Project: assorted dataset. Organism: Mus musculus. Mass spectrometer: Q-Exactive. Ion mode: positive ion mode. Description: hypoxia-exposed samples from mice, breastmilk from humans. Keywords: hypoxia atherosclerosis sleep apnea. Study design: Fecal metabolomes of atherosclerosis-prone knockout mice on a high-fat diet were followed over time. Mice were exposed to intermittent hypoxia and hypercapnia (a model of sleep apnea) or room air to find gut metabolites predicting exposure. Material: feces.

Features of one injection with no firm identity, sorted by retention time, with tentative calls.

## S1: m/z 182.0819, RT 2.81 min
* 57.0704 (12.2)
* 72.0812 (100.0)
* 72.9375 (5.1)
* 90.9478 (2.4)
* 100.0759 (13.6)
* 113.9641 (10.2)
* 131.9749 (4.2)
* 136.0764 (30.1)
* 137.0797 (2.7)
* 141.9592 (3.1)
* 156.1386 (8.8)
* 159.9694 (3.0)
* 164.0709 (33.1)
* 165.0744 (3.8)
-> The ion is C9H12NO3+.

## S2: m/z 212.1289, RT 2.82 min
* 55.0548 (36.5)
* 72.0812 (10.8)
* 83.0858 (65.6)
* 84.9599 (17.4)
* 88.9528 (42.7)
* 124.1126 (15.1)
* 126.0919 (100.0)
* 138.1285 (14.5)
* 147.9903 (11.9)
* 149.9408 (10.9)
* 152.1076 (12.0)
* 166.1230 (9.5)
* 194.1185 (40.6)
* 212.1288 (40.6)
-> Likely formula C11H17NO3 ([M+H]+, ion C11H18NO3+). Estimated probability 0.81.
Peaks:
- 55.0548 = C4H7+
- 72.0812 = C4H10N+
- 83.0858 = C6H11+
- 124.1126 = C8H14N+ loss of C3H4O3
- 126.0919 = C7H12NO+ loss of C4H6O2
- 138.1285 = C9H16N+ loss of C2H2O3
- 152.1076 = C9H14NO+ loss of C2H4O2
- 166.1230 = C10H16NO+ loss of CH2O2
- 194.1185 = C11H16NO2+ loss of H2O
- 212.1288 = C11H18NO3+ (precursor)

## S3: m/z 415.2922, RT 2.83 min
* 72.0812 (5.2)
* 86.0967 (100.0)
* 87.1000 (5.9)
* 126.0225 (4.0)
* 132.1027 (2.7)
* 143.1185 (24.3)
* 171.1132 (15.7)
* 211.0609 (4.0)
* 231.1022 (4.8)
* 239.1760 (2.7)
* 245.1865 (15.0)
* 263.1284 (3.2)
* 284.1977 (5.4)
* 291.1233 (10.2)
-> [M+H]+ of C20H38N4O5; a weak lead is CC(C)CC(NC(=O)C(CC(C)C)NC(=O)C(NC(=O)C(C)N)C(C)C)C(=O)O or something close to it. Likely class: Polypeptides. Estimated probability 0.51.
Peaks:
- 72.0812 = C4H10N+
- 86.0967 = C5H12N+
- 143.1185 = C7H15N2O+
- 171.1132 = C8H15N2O2+
- 245.1865 = C12H25N2O3+
- 284.1977 = C14H26N3O3+

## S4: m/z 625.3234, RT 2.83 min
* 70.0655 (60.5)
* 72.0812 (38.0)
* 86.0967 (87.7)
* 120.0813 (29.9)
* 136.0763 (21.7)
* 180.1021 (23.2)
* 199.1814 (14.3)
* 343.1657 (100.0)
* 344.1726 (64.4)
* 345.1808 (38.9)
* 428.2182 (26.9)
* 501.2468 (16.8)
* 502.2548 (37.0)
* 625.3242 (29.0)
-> Ion formula probably C33H45N4O8+. This ion alone may not settle the call. Estimated probability 0.82.
Peaks:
- 70.0655 = C4H8N+
- 72.0812 = C4H10N+
- 86.0967 = C5H12N+
- 120.0813 = C8H10N+
- 136.0763 = C8H10NO+
- 180.1021 = C10H14NO2+
- 199.1814 = C11H23N2O+
- 343.1657 = C19H23N2O4+
- 344.1726 = C16H26NO7+
- 345.1808 = C19H25N2O4+
- 428.2182 = C23H30N3O5+
- 501.2468 = C26H35N3O7+•
- 502.2548 = C26H36N3O7+
- 625.3242 = C33H45N4O8+ (precursor)

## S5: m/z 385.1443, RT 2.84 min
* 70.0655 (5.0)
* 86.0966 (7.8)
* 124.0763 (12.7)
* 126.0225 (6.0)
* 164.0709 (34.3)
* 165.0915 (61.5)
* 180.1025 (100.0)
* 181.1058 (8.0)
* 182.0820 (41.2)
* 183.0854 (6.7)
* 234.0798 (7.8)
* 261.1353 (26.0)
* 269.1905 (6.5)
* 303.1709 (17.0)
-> By mass alone: 124.0763 C7H10NO+, 86.0966 C5H12N+, 70.0655 C4H8N+. Formula: undetermined. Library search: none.

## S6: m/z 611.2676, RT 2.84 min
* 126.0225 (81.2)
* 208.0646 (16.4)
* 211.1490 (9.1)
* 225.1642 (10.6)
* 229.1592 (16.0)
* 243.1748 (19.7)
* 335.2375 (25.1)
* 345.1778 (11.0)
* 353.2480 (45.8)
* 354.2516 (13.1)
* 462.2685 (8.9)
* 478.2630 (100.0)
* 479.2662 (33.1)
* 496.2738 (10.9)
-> Likely formula C26H43NO10S2 ([M+NH4]+, ion C26H47N2O10S2+). Likely class: Steroids and steroid derivatives. Estimated probability 0.95.
Peaks:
- 126.0225 = C2H8NO3S+
- 208.0646 = C7H14NO4S+
- 211.1490 = C16H19+
- 225.1642 = C17H21+
- 229.1592 = C16H21O+
- 243.1748 = C17H23O+
- 345.1778 = C13H29O10+
Candidates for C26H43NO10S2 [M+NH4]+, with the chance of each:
- 10% Taurocholenate sulfate, CC(C=CC(=O)NCCS(=O)(=O)O)C1CCC2C3C(O)CC4CC(OS(=O)(=O)O)CCC4(C)C3CC(O)C12C
- 7% CC(CCC(=O)NCCS(=O)(=O)O)C1CCC2C3C(OS(=O)(=O)O)CC4CC(=O)CCC4(C)C3CC(O)C12C (in silico)
- 4% CC(CCC(=O)NCCS(=O)(=O)O)C1CCC2C3C(O)CC4CC(=O)CCC4(C)C3CC(OS(=O)(=O)O)C12C (in silico)
- 79% not listed

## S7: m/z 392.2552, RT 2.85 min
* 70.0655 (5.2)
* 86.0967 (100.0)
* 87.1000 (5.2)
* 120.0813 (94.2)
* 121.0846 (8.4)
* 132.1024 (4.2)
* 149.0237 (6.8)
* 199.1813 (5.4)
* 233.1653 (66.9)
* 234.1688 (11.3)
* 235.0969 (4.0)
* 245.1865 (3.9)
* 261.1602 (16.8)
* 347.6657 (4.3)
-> [M+H]+ of C21H33N3O4; a weak lead is Leu-Ile-Phe, CCC(C)C(NC(=O)C(N)CC(C)C)C(=O)NC(Cc1ccccc1)C(=O)O or something close to it. Likely class: Polypeptides. Estimated probability 0.52.
Peaks:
- 70.0655 = C4H8N+
- 86.0967 = C5H12N+
- 120.0813 = C8H10N+
- 132.1024 = C6H14NO2+
- 149.0237 = C8H5O3+
- 199.1813 = C11H23N2O+
- 233.1653 = C14H21N2O+
- 261.1602 = C15H21N2O2+
Candidates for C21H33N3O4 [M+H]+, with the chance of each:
- 14% Leu-Leu-Phe, CC(C)CC(N)C(=O)NC(CC(C)C)C(=O)NC(Cc1ccccc1)C(=O)O
- 5% Ile-Leu-Phe, CCC(C)C(N)C(=O)NC(CC(C)C)C(=O)NC(Cc1ccccc1)C(=O)O
- 4% Ile-Ile-Phe, CCC(C)C(N)C(=O)NC(C(=O)NC(Cc1ccccc1)C(=O)O)C(C)CC
- 3% Leu-Ile-Phe, CCC(C)C(NC(=O)C(N)CC(C)C)C(=O)NC(Cc1ccccc1)C(=O)O
- 74% not listed

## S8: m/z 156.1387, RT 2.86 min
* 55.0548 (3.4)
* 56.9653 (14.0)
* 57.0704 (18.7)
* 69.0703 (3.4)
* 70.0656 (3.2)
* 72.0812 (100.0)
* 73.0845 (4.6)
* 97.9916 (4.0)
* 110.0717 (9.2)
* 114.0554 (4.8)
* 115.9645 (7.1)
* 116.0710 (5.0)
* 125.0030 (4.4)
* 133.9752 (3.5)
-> Likely formula C9H17NO ([M+H]+, ion C9H18NO+). Estimated probability 0.80.
Peaks:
- 57.0704 = C4H9+ loss of C5H9NO
- 72.0812 = C4H10N+ loss of C5H8O
Candidates, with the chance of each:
- 5% Imagabalin, CCCC(C)CC(N)CC(=O)O as [M+H-H2O]+
- 3% 3-methyl-N-(2-methylprop-2-enyl)butanamide, C=C(C)CNC(=O)CC(C)C as [M+H]+
- 3% 1-pyrrolidin-1-ylpentan-1-one, CCCCC(=O)N1CCCC1 as [M+H]+
- 89% not listed

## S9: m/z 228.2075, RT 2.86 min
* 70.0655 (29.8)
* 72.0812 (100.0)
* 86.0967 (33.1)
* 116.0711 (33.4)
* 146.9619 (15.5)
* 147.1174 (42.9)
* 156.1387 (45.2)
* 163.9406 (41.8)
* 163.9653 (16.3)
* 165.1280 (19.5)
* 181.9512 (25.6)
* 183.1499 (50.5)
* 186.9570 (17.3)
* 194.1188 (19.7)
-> Ion formula probably C12H26N3O+. This spectrum alone may not be enough to confirm it.

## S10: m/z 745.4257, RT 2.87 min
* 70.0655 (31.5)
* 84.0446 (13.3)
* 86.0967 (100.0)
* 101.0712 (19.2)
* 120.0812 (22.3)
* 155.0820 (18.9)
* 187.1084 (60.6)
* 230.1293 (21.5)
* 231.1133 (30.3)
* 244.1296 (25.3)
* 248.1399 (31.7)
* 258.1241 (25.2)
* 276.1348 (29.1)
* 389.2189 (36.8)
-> Ion formula probably C36H57N8O9+. Likely class: Polypeptides. Estimated probability 0.69.
Peaks:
- 70.0655 = C4H8N+
- 84.0446 = C4H6NO+
- 86.0967 = C5H12N+
- 101.0712 = C4H9N2O+
- 120.0812 = C8H10N+
- 155.0820 = C7H11N2O2+
- 187.1084 = C8H15N2O3+
- 230.1293 = C13H16N3O+
- 231.1133 = C13H15N2O2+
- 244.1296 = C10H18N3O4+
- 248.1399 = C13H18N3O2+
- 258.1241 = C14H16N3O2+
- 276.1348 = C14H18N3O3+

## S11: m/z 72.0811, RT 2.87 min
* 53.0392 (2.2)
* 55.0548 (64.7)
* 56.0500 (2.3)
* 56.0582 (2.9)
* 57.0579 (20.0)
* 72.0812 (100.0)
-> Ion formula probably C4H10N+. Estimated probability 0.87.
Peaks:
- 55.0548 = C4H7+ loss of NH3
- 72.0812 = C4H10N+ (precursor)

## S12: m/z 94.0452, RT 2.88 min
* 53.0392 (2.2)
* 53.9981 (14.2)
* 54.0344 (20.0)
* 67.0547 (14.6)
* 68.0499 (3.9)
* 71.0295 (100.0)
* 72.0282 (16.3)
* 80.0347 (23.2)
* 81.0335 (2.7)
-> Formula: undetermined. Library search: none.

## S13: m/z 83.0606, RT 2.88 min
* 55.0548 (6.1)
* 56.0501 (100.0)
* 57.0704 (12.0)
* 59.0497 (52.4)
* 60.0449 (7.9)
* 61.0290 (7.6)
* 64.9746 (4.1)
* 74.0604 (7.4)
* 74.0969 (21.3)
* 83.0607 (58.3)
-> Tentatively Fomepizole, Cc1cn[nH]c1 (C4H6N2, [M+H]+). Likely class: Azoles. Estimated probability 0.63.
Peaks:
- 56.0501 = C3H6N+ loss of HCN
- 83.0607 = C4H7N2+ (precursor)
Candidates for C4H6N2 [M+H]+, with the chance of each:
- 63% Fomepizole, Cc1cn[nH]c1
- 6% 4-methylimidazole, Cc1cnc[nH]1
- 31% not listed

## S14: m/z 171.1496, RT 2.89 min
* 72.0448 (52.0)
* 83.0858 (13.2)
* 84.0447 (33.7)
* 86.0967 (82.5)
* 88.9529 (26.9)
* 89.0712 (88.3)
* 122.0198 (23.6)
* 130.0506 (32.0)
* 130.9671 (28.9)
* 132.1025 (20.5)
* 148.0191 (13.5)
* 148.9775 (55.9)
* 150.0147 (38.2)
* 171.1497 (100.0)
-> The ion is C9H19N2O+. A better scan would help confirm this.

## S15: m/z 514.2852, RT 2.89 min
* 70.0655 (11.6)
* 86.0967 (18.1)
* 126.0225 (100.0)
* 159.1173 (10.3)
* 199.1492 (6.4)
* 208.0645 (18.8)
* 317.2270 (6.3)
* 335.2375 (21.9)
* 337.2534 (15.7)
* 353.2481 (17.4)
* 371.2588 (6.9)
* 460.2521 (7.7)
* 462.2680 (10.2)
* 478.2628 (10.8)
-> Likely formula C26H43NO7S ([M+H]+, ion C26H44NO7S+). Likely class: Steroids and steroid derivatives. Estimated probability 0.79.
Peaks:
- 70.0655 = C4H8N+
- 86.0967 = C5H12N+
- 126.0225 = C2H8NO3S+
- 159.1173 = C12H15+
- 199.1492 = C15H19+
- 208.0645 = C7H14NO4S+
- 317.2270 = C24H29+
- 335.2375 = C24H31O+
- 337.2534 = C24H33O+
- 353.2481 = C24H33O2+
- 371.2588 = C24H35O3+
- 460.2521 = C26H38NO4S+ loss of 3 H2O
- 478.2628 = C26H40NO5S+ loss of 2 H2O
Candidates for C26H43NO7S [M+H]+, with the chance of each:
- 11% 7-oxo-taurodeoxycholate, CC(CCC(=O)NCCS(=O)(=O)O)C1CCC2C3C(=O)CC4CC(O)CCC4(C)C3CC(O)C12C
- 6% CC(CCC(=O)NCCS(=O)(=O)O)C1CCC2C3C(=O)C(O)C4CC(O)CCC4(C)C3CCC12C (in silico)
- 83% not listed
